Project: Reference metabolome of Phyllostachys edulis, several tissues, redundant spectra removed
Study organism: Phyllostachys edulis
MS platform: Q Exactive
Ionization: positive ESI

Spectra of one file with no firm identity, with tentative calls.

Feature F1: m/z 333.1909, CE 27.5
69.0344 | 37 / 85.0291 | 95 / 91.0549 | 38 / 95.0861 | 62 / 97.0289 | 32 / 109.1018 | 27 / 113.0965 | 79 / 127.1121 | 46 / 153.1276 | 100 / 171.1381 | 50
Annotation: Mass differences fit C6H10O5 to 171.1381, C6H12O6 to 153.1276. Small ions: 171.1381 C10H19O2+, 153.1276 C10H17O+, 127.1121 C8H15O+, 113.0965 C7H13O+, 109.1018 C8H13+, 97.0289 C5H5O2+, 95.0861 C7H11+, 91.0549 C7H7+.

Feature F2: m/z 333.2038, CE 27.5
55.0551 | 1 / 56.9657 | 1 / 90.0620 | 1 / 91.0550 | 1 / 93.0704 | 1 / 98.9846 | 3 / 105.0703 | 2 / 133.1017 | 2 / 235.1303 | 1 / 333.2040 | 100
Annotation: Ion formula probably C18H30NaO4+. Estimated probability 0.68.
Fragment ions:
333.2040 C18H30NaO4+ precursor
235.1303 C12H20NaO3+
133.1017 C10H13+
105.0703 C8H9+
93.0704 C7H9+
91.0550 C7H7+
55.0551 C4H7+

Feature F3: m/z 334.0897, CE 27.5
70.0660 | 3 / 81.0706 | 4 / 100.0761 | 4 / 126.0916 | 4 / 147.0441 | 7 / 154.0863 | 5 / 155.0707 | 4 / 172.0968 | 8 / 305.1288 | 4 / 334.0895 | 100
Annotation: Small ions: 172.0968 C8H14NO3+, 155.0707 C8H11O3+, 154.0863 C8H12NO2+, 126.0916 C7H12NO+, 100.0761 C5H10NO+. Tentative formulas, best first: C14H17NNaO7+, score 0.18.

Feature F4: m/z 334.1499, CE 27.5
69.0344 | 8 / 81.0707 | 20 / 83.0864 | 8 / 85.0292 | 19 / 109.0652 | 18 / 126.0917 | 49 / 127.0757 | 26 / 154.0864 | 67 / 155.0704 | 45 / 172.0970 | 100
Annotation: C14H24NO8+; most likely C14H23NO8 as [M+H]+. No structure assigned. Estimated probability 0.76.
Fragment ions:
172.0970 C8H14NO3+
155.0704 C8H11O3+
154.0864 C8H12NO2+
127.0757 C7H11O2+
126.0917 C7H12NO+
109.0652 C7H9O+
85.0292 C4H5O2+
83.0864 C6H11+
81.0707 C6H9+
69.0344 C4H5O+

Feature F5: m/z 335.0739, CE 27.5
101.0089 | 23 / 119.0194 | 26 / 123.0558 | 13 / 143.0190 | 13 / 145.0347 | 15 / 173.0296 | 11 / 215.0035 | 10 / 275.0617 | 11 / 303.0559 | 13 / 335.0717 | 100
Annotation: Small ions: 123.0558 C6H7N2O+.

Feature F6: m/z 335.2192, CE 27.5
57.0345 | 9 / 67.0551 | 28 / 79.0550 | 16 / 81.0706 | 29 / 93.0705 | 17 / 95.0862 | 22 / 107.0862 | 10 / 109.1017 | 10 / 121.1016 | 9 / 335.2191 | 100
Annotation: C18H32NaO4+; most likely C18H32O4 as [M+Na]+. No structure assigned. Estimated probability 0.76.
Fragment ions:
335.2191 C18H32NaO4+ precursor
121.1016 C9H13+
109.1017 C8H13+
107.0862 C8H11+
95.0862 C7H11+
93.0705 C7H9+
81.0706 C6H9+
79.0550 C6H7+
67.0551 C5H7+
57.0345 C3H5O+

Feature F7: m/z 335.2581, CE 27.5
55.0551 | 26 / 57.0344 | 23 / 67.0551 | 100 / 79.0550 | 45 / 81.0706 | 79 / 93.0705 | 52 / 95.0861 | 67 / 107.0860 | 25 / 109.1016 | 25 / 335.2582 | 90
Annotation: A weak lead: MG 18:3, C21H36O4, [M+H-H2O]+. Estimated probability 0.60.
Fragment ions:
335.2582 C21H35O3+ precursor
109.1016 C8H13+
107.0860 C8H11+
95.0861 C7H11+
93.0705 C7H9+
81.0706 C6H9+
79.0550 C6H7+
67.0551 C5H7+
57.0344 C3H5O+
55.0551 C4H7+

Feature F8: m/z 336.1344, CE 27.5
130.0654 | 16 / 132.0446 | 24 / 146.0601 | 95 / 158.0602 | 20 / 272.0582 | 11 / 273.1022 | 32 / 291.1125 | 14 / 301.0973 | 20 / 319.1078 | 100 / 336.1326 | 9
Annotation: C19H18N3O3+; most likely C19H17N3O3 as [M+H]+. No structure assigned. Estimated probability 0.84.
Fragment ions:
336.1326 C19H18N3O3+ precursor
319.1078 C19H15N2O3+
301.0973 C19H13N2O2+
291.1125 C18H15N2O2+
273.1022 C18H13N2O+
158.0602 C10H8NO+
146.0601 C9H8NO+
132.0446 C8H6NO+
130.0654 C9H8N+

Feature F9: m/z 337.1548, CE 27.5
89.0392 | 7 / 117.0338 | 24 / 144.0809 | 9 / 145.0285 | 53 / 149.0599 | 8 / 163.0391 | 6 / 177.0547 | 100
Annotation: [M+H]+ of C20H20N2O3, probably COc1cc(C=CC(=O)NCCc2c[nH]c3ccccc23)ccc1O. Estimated probability 0.76.
Candidates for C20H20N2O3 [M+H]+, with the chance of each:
COc1cc(C=CC(=O)NCCc2c[nH]c3ccccc23)ccc1O 0.76
something else 0.24
Fragment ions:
177.0547 C10H9O3+ feruloyl acylium
163.0391 C9H7O3+ caffeoyl acylium
149.0599 C9H9O2+
145.0285 C9H5O2+
144.0809 C10H10N+
117.0338 C8H5O+
89.0392 C7H5+

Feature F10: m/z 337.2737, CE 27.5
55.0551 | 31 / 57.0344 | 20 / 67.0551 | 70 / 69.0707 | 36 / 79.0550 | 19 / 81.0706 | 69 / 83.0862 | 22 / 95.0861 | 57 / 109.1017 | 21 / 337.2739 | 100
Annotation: Probably MG 18:2, C21H38O4, as [M+H-H2O]+. Estimated probability 0.70.
Fragment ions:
337.2739 C21H37O3+ precursor
109.1017 C8H13+
95.0861 C7H11+
83.0862 C6H11+
81.0706 C6H9+
79.0550 C6H7+
69.0707 C5H9+
67.0551 C5H7+
57.0344 C3H5O+
55.0551 C4H7+

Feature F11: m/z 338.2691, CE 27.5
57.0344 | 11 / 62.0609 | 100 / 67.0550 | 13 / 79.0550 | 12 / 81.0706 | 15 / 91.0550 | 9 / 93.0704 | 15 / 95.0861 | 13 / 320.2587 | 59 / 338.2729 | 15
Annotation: A weak lead: NAE 18:3;O, C20H35NO3, [M+H]+. Estimated probability 0.56.
Fragment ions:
338.2729 C20H36NO3+ precursor
320.2587 C20H34NO2+
95.0861 C7H11+
93.0704 C7H9+
91.0550 C7H7+
81.0706 C6H9+
79.0550 C6H7+
67.0550 C5H7+
62.0609 C2H8NO+
57.0344 C3H5O+

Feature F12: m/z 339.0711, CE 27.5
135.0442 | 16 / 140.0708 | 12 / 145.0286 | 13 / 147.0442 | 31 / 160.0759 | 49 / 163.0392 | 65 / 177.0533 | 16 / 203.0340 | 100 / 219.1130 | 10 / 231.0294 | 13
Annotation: C15H15O9+; most likely C15H14O9 as [M+H]+. No structure assigned. Estimated probability 0.76.
Fragment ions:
231.0294 C12H7O5+
203.0340 C11H7O4+
163.0392 C9H7O3+
147.0442 C9H7O2+
145.0286 C9H5O2+
135.0442 C8H7O2+

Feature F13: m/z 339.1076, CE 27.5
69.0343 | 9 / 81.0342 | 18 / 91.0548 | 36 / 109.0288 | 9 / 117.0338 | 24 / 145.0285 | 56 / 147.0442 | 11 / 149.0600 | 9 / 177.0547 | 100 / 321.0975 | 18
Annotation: Tentatively HY-N2723, COc1cc(C=CC(=O)OCC2OC(O)C(O)C(O)C2O)ccc1O or a related isomer (C16H20O9, [M+H-H2O]+). Class: Cinnamic acids and derivatives. Estimated probability 0.50.
Candidates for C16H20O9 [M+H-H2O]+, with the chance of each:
HY-N2723, COc1cc(C=CC(=O)OCC2OC(O)C(O)C(O)C2O)ccc1O 0.19
Feruloyl Hexoside, COc1cc(C=CC(=O)OC2OC(CO)C(O)C(O)C2O)ccc1O 0.14
something else 0.67
Fragment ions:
321.0975 C16H17O7+
177.0547 C10H9O3+
149.0600 C9H9O2+
147.0442 C9H7O2+
145.0285 C9H5O2+
117.0338 C8H5O+
109.0288 C6H5O2+
91.0548 C7H7+
81.0342 C5H5O+
69.0343 C4H5O+

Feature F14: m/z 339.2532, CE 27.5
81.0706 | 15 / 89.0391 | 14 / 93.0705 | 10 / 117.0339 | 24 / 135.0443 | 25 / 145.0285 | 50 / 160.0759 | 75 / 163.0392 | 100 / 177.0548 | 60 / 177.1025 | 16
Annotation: Composition C20H35O4+; not identified further.

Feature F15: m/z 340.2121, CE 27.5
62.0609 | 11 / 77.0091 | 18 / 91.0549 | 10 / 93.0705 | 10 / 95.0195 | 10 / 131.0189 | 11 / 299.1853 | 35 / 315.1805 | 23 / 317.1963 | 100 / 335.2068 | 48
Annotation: Ion formula probably C18H30NO5+. The call may need more than this one scan. Some main peaks are unassigned, so the spectrum may be mixed.

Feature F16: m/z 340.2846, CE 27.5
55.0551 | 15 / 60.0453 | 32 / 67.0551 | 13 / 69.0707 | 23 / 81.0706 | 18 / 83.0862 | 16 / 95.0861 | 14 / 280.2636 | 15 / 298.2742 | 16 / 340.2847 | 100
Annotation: C20H38NO3+; most likely C20H37NO3 as [M+H]+. No structure assigned. Class: Fatty Acyls. Estimated probability 0.79.
Fragment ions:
340.2847 C20H38NO3+ precursor
298.2742 C18H36NO2+
280.2636 C18H34NO+
95.0861 C7H11+
83.0862 C6H11+
81.0706 C6H9+
69.0707 C5H9+
67.0551 C5H7+
60.0453 C2H6NO+
55.0551 C4H7+

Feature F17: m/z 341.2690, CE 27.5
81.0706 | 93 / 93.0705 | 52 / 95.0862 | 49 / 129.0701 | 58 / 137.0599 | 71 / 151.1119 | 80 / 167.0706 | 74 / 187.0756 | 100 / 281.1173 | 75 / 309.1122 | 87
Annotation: C20H37O4+; most likely C20H36O4 as [M+H]+. No structure assigned. Estimated probability 0.79.
Fragment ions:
167.0706 C9H11O3+
151.1119 C10H15O+
137.0599 C8H9O2+
129.0701 C10H9+
95.0862 C7H11+
93.0705 C7H9+
81.0706 C6H9+

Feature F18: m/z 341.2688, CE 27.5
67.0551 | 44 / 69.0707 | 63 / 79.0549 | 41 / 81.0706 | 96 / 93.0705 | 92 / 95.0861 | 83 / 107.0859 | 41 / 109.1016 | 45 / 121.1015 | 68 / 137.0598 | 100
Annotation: C20H37O4+; most likely C20H36O4 as [M+H]+. No structure assigned. Estimated probability 0.74.
Fragment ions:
137.0598 C8H9O2+
121.1015 C9H13+
109.1016 C8H13+
107.0859 C8H11+
95.0861 C7H11+
93.0705 C7H9+
81.0706 C6H9+
79.0549 C6H7+
69.0707 C5H9+
67.0551 C5H7+

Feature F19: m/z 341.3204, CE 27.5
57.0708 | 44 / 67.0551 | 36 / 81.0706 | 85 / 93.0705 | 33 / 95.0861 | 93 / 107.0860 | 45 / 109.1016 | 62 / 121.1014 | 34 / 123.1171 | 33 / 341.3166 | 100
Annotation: Small ions: 123.1171 C9H15+, 121.1014 C9H13+, 109.1016 C8H13+, 107.0860 C8H11+, 95.0861 C7H11+, 93.0705 C7H9+.

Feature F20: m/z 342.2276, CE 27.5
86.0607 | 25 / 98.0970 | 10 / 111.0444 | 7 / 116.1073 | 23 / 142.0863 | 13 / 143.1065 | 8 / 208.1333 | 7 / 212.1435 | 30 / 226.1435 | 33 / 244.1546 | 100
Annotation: Ion formula probably C18H32NO5+. Estimated probability 0.82.
Fragment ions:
244.1546 C12H22NO4+
226.1435 C12H20NO3+
212.1435 C15H18N+
208.1333 C12H18NO2+
143.1065 C8H15O2+
142.0863 C7H12NO2+
116.1073 C6H14NO+
111.0444 C6H7O2+
98.0970 C6H12N+
86.0607 C4H8NO+

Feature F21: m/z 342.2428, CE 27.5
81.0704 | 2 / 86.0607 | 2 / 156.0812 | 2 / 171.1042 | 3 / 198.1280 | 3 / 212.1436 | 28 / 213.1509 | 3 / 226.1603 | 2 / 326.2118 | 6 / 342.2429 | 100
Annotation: C22H32NO2+; most likely C22H31NO2 as [M+H]+. No structure assigned. Estimated probability 0.84.
Fragment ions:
342.2429 C22H32NO2+ precursor
326.2118 C21H28NO2+
226.1603 C16H20N+
213.1509 C15H19N+•
212.1436 C15H18N+
198.1280 C14H16N+
171.1042 C12H13N+•
156.0812 C11H10N+
86.0607 C4H8NO+
81.0704 C6H9+

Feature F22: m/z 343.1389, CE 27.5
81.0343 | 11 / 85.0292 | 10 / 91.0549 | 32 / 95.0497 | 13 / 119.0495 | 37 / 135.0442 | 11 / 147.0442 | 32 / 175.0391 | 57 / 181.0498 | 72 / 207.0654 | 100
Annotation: C16H23O8+; most likely C16H22O8 as [M+H]+. No structure assigned. Estimated probability 0.83.
Fragment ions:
207.0654 C11H11O4+
181.0498 C9H9O4+
175.0391 C10H7O3+
147.0442 C9H7O2+
135.0442 C8H7O2+
119.0495 C8H7O+
95.0497 C6H7O+
91.0549 C7H7+
85.0292 C4H5O2+
81.0343 C5H5O+

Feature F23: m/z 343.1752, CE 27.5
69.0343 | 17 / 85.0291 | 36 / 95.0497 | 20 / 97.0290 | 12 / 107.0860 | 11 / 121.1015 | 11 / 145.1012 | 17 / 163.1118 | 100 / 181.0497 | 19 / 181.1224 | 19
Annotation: C17H27O7+; most likely C17H26O7 as [M+H]+. No structure assigned. Estimated probability 0.75.
Candidates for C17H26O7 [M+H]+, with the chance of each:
Jasmolone glucoside, CCC=CCC1=C(C)C(OC2OC(CO)C(O)C(O)C2O)CC1=O 0.13
something else 0.87
Fragment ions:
181.1224 C11H17O2+
181.0497 C9H9O4+
163.1118 C11H15O+
145.1012 C11H13+
121.1015 C9H13+
107.0860 C8H11+
97.0290 C5H5O2+
95.0497 C6H7O+
85.0291 C4H5O2+
69.0343 C4H5O+

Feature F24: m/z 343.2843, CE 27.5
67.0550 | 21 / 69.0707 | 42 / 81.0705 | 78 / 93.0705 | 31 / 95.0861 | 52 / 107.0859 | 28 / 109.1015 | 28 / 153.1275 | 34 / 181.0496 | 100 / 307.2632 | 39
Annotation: C20H39O4+; most likely C20H38O4 as [M+H]+. No structure assigned. Estimated probability 0.74.
Fragment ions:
307.2632 C20H35O2+
153.1275 C10H17O+
109.1015 C8H13+
107.0859 C8H11+
95.0861 C7H11+
93.0705 C7H9+
81.0705 C6H9+
69.0707 C5H9+
67.0550 C5H7+

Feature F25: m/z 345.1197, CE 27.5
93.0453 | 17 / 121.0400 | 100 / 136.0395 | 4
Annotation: C16H17N4O5+; most likely C16H16N4O5 as [M+H]+. No structure assigned. Estimated probability 0.81.
Fragment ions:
136.0395 C7H6NO2+
121.0400 C6H5N2O+
93.0453 C5H5N2+

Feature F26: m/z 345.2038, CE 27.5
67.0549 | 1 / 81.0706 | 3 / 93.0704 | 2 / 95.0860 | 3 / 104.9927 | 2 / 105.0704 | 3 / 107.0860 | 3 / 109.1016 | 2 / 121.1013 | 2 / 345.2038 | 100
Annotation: Ion formula probably C19H30NaO4+. Estimated probability 0.83.
Fragment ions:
345.2038 C19H30NaO4+ precursor
121.1013 C9H13+
109.1016 C8H13+
107.0860 C8H11+
105.0704 C8H9+
95.0860 C7H11+
93.0704 C7H9+
81.0706 C6H9+
67.0549 C5H7+

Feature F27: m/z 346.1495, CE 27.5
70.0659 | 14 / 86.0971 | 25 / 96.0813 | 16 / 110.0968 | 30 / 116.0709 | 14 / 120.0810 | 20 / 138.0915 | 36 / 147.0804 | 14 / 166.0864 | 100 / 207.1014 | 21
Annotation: C15H24NO8+; most likely C15H23NO8 as [M+H]+. No structure assigned. Estimated probability 0.83.
Fragment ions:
207.1014 C12H15O3+
166.0864 C9H12NO2+
147.0804 C10H11O+
138.0915 C8H12NO+
120.0810 C8H10N+
116.0709 C5H10NO2+
110.0968 C7H12N+
96.0813 C6H10N+
86.0971 C5H12N+
70.0659 C4H8N+

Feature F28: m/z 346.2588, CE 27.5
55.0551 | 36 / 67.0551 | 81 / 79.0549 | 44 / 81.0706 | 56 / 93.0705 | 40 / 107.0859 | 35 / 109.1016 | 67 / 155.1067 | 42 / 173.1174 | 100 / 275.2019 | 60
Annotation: C18H36NO5+; most likely C18H32O5 as [M+NH4]+. No structure assigned. Class: Fatty Acyls. Estimated probability 0.84.
Fragment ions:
275.2019 C18H27O2+
173.1174 C9H17O3+
155.1067 C9H15O2+
109.1016 C8H13+
107.0859 C8H11+
93.0705 C7H9+
81.0706 C6H9+
79.0549 C6H7+
67.0551 C5H7+
55.0551 C4H7+

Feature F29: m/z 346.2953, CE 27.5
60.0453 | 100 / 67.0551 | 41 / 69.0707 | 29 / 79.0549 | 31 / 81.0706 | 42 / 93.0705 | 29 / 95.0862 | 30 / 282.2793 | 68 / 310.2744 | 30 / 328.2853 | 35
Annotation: Tentatively N-[(2S,3S,4R)-1,3,4-trihydroxyoctadecan-2-yl]formamide, CCCCCCCCCCCCCCC(O)C(O)C(CO)NC=O or a related isomer (C19H39NO4, [M+H]+). Estimated probability 0.50.
Candidates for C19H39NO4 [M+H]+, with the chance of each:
N-[(2S,3S,4R)-1,3,4-trihydroxyoctadecan-2-yl]formamide, CCCCCCCCCCCCCCC(O)C(O)C(CO)NC=O 0.11
something else 0.89
Fragment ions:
328.2853 C19H38NO3+
310.2744 C19H36NO2+
282.2793 C18H36NO+
95.0862 C7H11+
93.0705 C7H9+
81.0706 C6H9+
79.0549 C6H7+
69.0707 C5H9+
67.0551 C5H7+
60.0453 C2H6NO+

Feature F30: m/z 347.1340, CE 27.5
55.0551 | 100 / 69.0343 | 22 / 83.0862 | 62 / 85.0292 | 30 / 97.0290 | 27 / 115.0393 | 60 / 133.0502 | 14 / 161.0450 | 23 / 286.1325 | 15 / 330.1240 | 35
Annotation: Small ions: 161.0450 C6H9O5+, 133.0502 C5H9O4+, 115.0393 C5H7O3+, 97.0290 C5H5O2+.
